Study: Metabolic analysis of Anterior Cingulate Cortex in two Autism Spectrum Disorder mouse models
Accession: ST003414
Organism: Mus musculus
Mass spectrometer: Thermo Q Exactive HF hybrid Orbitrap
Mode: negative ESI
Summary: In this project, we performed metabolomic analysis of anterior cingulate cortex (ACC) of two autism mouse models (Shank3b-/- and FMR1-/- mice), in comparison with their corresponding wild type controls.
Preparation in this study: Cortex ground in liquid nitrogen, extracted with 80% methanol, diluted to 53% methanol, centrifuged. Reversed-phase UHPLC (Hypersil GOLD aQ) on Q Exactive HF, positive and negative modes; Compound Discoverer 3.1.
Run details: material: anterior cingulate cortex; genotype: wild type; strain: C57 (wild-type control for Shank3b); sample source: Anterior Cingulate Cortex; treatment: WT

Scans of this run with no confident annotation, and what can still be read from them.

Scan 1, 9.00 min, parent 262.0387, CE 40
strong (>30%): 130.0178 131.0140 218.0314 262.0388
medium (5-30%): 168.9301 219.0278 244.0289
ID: Reads as metal adduct ion. Estimated probability 0.60.

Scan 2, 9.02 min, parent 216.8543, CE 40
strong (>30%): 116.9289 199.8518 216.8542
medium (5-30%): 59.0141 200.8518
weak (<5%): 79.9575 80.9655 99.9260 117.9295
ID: Reads as inorganic or metal-containing ion. Estimated probability 0.80.

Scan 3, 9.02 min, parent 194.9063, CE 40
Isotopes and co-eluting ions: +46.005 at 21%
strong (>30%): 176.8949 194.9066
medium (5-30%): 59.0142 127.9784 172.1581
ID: Reads as inorganic or metal-containing ion. Estimated probability 0.65.

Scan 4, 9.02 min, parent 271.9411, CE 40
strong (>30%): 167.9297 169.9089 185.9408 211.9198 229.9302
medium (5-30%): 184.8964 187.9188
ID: Reads as inorganic or metal-containing ion. Estimated probability 0.80.

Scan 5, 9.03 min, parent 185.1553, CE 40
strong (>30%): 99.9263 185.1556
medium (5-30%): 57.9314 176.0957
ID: Composition C11H21O2-; not identified further. The spectrum may be mixed.

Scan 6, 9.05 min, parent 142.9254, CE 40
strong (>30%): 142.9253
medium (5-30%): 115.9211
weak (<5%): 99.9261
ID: Ion formula probably C3BrN2-.

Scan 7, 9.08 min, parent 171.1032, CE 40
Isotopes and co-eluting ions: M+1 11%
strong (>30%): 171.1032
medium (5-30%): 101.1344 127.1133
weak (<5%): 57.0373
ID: Composition C9H15O3-; not identified further.

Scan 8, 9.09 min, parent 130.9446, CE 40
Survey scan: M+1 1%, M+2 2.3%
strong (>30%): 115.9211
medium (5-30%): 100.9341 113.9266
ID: Reads as inorganic or metal-containing ion. Estimated probability 0.80.

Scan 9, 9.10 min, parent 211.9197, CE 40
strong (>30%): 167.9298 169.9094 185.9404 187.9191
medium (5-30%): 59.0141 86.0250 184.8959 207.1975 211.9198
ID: Reads as inorganic or metal-containing ion. Estimated probability 0.80.

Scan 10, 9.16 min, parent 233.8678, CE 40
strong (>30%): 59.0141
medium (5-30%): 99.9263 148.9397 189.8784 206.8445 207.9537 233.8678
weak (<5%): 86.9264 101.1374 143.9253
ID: Reads as inorganic or metal-containing ion. Estimated probability 0.80.

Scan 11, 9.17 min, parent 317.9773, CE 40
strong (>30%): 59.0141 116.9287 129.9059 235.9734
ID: Reads as inorganic or metal-containing ion. Estimated probability 0.80.

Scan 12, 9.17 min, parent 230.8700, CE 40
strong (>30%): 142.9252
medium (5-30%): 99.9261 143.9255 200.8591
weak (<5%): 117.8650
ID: Reads as inorganic or metal-containing ion. Estimated probability 0.80.

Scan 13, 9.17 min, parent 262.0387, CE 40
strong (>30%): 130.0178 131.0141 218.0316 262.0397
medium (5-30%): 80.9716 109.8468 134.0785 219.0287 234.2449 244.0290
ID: Reads as metal adduct ion. Estimated probability 0.60.

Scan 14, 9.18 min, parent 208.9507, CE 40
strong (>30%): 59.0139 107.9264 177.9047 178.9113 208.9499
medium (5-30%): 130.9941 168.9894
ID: Reads as inorganic or metal-containing ion. A better scan would help confirm this. Estimated probability 0.78.

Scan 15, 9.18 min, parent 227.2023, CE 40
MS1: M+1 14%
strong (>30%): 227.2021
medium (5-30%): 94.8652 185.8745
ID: Ion formula probably C14H27O2-. A better scan would help confirm this.
